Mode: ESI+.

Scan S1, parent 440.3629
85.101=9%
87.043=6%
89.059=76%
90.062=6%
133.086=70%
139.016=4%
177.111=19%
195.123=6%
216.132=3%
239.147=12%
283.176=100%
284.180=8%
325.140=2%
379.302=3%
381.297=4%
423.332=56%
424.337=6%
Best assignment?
[M+NH4]+ of C22H46O7; a weak lead is CCCCCCCCCCOCCOCCOCCOCCOCCOCCO or something close to it. Likely class: Organooxygen compounds. (p = 0.51). It comes off at 8.7 min.
Possible structures for C22H46O7 [M+NH4]+ (probability): CCCCCCCCCCOCCOCCOCCOCCOCCOCCO 42%; CCCCCCCCC(C)OCCOCCOCCOCCOCCOCCO (in silico) 5%; CCCCCC(CCC)COCCOCCOCCOCCOCCOCCO 5%; other 48%

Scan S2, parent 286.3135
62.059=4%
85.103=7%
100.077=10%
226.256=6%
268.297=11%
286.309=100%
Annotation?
Likely formula C18H39NO ([M+H]+, ion C18H40NO+). It comes off at 9.8 min.

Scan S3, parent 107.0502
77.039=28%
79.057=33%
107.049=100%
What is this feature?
The ion is C7H7O+. This scan alone may not settle the call. It comes off at 8.5 min.

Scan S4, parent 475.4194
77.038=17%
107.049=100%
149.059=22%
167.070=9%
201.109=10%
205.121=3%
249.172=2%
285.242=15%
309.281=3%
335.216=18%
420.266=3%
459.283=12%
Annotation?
[M+H]+ of C31H54O3; a weak lead is octadecyl 3-(3-tert-butyl-4-hydroxyphenyl)propanoate, CCCCCCCCCCCCCCCCCCOC(=O)CCc1ccc(O)c(C(C)(C)C)c1 or something close to it. Likely class: Fatty Acyls. This scan alone may not settle the call. (p = 0.50). It comes off at 9.8 min.
Possible structures for C31H54O3 [M+H]+ (probability): octadecyl 3-(3-tert-butyl-4-hydroxyphenyl)propanoate, CCCCCCCCCCCCCCCCCCOC(=O)CCc1ccc(O)c(C(C)(C)C)c1 31%; tetradecyl 3-(3,5-ditert-butyl-4-hydroxyphenyl)propanoate, CCCCCCCCCCCCCCOC(=O)CCc1cc(C(C)(C)C)c(O)c(C(C)(C)C)c1 4%; other 65%

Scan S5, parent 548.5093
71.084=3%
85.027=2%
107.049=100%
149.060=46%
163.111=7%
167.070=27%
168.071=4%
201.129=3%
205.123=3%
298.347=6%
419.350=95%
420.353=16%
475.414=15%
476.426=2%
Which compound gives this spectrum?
Fragments: 419.350 C27H47O3+, 167.070 C9H11O3+, 149.060 C9H9O2+, 107.049 C7H7O+. Likely Irganox 1076, CCCCCCCCCCCCCCCCCCOC(=O)CCc1cc(C(C)(C)C)c(O)c(C(C)(C)C)c1 or a close isomer (C35H62O3, [M+NH4]+). Likely class: Fatty Acyls. (p = 0.72). It comes off at 9.0 min.
Possible structures for C35H62O3 [M+NH4]+ (probability): Irganox 1076, CCCCCCCCCCCCCCCCCCOC(=O)CCc1cc(C(C)(C)C)c(O)c(C(C)(C)C)c1 72%; octadecyl 3-(2,3-ditert-butyl-4-hydroxyphenyl)propanoate, CCCCCCCCCCCCCCCCCCOC(=O)CCc1ccc(O)c(C(C)(C)C)c1C(C)(C)C 5%; other 23%

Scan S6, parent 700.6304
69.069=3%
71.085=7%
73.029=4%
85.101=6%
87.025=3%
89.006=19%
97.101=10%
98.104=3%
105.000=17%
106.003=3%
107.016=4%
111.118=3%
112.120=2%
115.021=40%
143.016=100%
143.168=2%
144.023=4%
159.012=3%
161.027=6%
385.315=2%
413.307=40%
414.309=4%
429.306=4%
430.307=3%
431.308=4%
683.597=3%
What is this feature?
Main product ions: 143.016 C6H7O2S+, 115.021 C5H7OS+. Best ion formula, uncertain: C42H86NO4S+. (p = 0.58). It comes off at 8.6 min.
Possible structures for C42H82O4S [M+NH4]+ (probability): octadecyl 3-(3-octadecoxy-3-oxopropyl)sulfanylpropanoate, CCCCCCCCCCCCCCCCCCOC(=O)CCSCCC(=O)OCCCCCCCCCCCCCCCCCC 30%; CC(C)CCCCCCCCCCCCCCCOC(=O)CCSCCC(=O)OCCCCCCCCCCCCCCCC(C)C 6%; other 64%

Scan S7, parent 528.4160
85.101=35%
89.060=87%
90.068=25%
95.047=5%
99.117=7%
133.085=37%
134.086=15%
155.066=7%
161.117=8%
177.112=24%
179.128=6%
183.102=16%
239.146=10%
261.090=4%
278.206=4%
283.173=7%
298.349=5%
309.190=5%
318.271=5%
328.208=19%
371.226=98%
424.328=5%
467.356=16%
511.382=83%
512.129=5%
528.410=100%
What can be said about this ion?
[M+NH4]+ of C26H54O9; a weak lead is CCCCCCCCCCOCCOCCOCCOCCOCCOCCOCCOCCO or something close to it. Likely class: Organooxygen compounds. (p = 0.56). It comes off at 9.8 min.
Possible structures for C26H54O9 [M+NH4]+ (probability): CCCCCCCCCCOCCOCCOCCOCCOCCOCCOCCOCCO 56%; CC(C)CCCCCCCOCCOCCOCCOCCOCCOCCOCCOCCO 4%; other 40%

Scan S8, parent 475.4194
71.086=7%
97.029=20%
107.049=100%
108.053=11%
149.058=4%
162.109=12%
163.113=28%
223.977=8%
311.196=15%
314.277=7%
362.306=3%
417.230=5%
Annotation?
[M+H]+ of C31H54O3; a weak lead is octadecyl 3-(3-tert-butyl-4-hydroxyphenyl)propanoate, CCCCCCCCCCCCCCCCCCOC(=O)CCc1ccc(O)c(C(C)(C)C)c1 or something close to it. This scan alone may not settle the call. (p = 0.65). It comes off at 9.2 min.
Possible structures for C31H54O3 [M+H]+ (probability): octadecyl 3-(3-tert-butyl-4-hydroxyphenyl)propanoate, CCCCCCCCCCCCCCCCCCOC(=O)CCc1ccc(O)c(C(C)(C)C)c1 65%; tetradecyl 3-(3,5-ditert-butyl-4-hydroxyphenyl)propanoate, CCCCCCCCCCCCCCOC(=O)CCc1cc(C(C)(C)C)c(O)c(C(C)(C)C)c1 4%; other 31%

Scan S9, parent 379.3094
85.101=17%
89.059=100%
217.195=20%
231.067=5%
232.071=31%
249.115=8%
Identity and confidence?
Fragments: 89.059 C4H9O2+, 85.101 C6H13+. [M+H]+ of C20H42O6; a weak lead is 2-[2-[2-[2-(2-decoxyethoxy)ethoxy]ethoxy]ethoxy]ethanol, CCCCCCCCCCOCCOCCOCCOCCOCCO or something close to it. Likely class: Organooxygen compounds. (p = 0.60). It comes off at 9.5 min.
Possible structures for C20H42O6 [M+H]+ (probability): 2-[2-[2-[2-(2-decoxyethoxy)ethoxy]ethoxy]ethoxy]ethanol, CCCCCCCCCCOCCOCCOCCOCCOCCO 60%; other 40%

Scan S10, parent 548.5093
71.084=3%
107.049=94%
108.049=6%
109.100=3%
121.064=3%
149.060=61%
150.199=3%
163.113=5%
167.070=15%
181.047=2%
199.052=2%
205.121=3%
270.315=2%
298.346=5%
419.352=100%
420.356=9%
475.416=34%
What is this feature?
Assigned ions: 475.416 C31H55O3+, 419.352 C27H47O3+, 298.346 C20H44N+, 167.070 C9H11O3+, 149.060 C9H9O2+, 107.049 C7H7O+. Likely Irganox 1076, CCCCCCCCCCCCCCCCCCOC(=O)CCc1cc(C(C)(C)C)c(O)c(C(C)(C)C)c1 or a close isomer (C35H62O3, [M+NH4]+). Likely class: Fatty Acyls. (p = 0.72). It comes off at 9.8 min.
Possible structures for C35H62O3 [M+NH4]+ (probability): Irganox 1076, CCCCCCCCCCCCCCCCCCOC(=O)CCc1cc(C(C)(C)C)c(O)c(C(C)(C)C)c1 72%; octadecyl 3-(2,3-ditert-butyl-4-hydroxyphenyl)propanoate, CCCCCCCCCCCCCCCCCCOC(=O)CCc1ccc(O)c(C(C)(C)C)c1C(C)(C)C 5%; other 23%

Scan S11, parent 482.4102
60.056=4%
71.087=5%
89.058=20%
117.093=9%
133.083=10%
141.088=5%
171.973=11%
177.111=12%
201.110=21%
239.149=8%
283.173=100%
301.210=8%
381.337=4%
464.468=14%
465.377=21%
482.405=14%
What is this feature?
Likely formula C25H52O7 ([M+NH4]+, ion C25H56NO7+). Likely class: Organooxygen compounds. This scan alone may not settle the call. (p = 0.84). It comes off at 9.7 min.
Possible structures for C25H52O7 [M+NH4]+ (probability): CCCCCCCCCCCCCOCCOCCOCCOCCOCCOCCO 22%; CCCCCCCCCCCC(C)OCCOCCOCCOCCOCCOCCO (in silico) 6%; other 72%

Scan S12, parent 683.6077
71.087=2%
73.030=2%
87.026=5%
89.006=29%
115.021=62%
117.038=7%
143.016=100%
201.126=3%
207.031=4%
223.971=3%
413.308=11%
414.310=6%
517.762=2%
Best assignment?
Main product ions: 143.016 C6H7O2S+, 115.021 C5H7OS+, 89.006 C3H5OS+. Likely formula C42H82O4S ([M+H]+, ion C42H83O4S+). (p = 0.74). It comes off at 8.8 min.
Possible structures for C42H82O4S [M+H]+ (probability): octadecyl 3-(3-octadecoxy-3-oxopropyl)sulfanylpropanoate, CCCCCCCCCCCCCCCCCCOC(=O)CCSCCC(=O)OCCCCCCCCCCCCCCCCCC 45%; CC(C)CCCCCCCCCCCCCCCOC(=O)CCSCCC(=O)OCCCCCCCCCCCCCCCC(C)C 4%; other 51%

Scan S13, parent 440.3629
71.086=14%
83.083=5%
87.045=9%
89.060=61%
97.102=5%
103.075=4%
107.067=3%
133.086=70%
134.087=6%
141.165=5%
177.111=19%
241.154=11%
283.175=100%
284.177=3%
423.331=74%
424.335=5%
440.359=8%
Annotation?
Fragment formulas: 423.331 C22H47O7+, 283.175 C12H27O7+, 133.086 C6H13O3+. [M+NH4]+ of C22H46O7; a weak lead is CCCCCCCCCCOCCOCCOCCOCCOCCOCCO or something close to it. Likely class: Organooxygen compounds. (p = 0.51). It comes off at 9.8 min.
Possible structures for C22H46O7 [M+NH4]+ (probability): CCCCCCCCCCOCCOCCOCCOCCOCCOCCO 42%; CCCCCCCCC(C)OCCOCCOCCOCCOCCOCCO (in silico) 5%; CCCCCC(CCC)COCCOCCOCCOCCOCCOCCO 5%; other 48%

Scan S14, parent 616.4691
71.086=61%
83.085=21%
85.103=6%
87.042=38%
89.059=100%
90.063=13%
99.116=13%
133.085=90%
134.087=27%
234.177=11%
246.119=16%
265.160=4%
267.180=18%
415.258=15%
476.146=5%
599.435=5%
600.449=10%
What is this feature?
Peaks explained: 133.085 C6H13O3+, 89.059 C4H9O2+, 71.086 C5H11+. Likely formula C30H62O11 ([M+NH4]+, ion C30H66NO11+). (p = 0.72). It comes off at 9.6 min.
Possible structures for C30H62O11 [M+NH4]+ (probability): CCCCCCCCCCOCCOCCOCCOCCOCCOCCOCCOCCOCCOCCO 29%; other 71%

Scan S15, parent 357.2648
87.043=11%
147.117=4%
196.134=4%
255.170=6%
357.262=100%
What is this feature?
The ion is C18H38NaO5+. Another ion of the same compound would help confirm this. It comes off at 9.2 min.

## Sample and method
Acquired on: 6560 Q-TOF LC/MS
Study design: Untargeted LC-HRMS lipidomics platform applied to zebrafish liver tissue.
Run type: pooled QC
Study: Lipidomics of zebrafish liver tissues
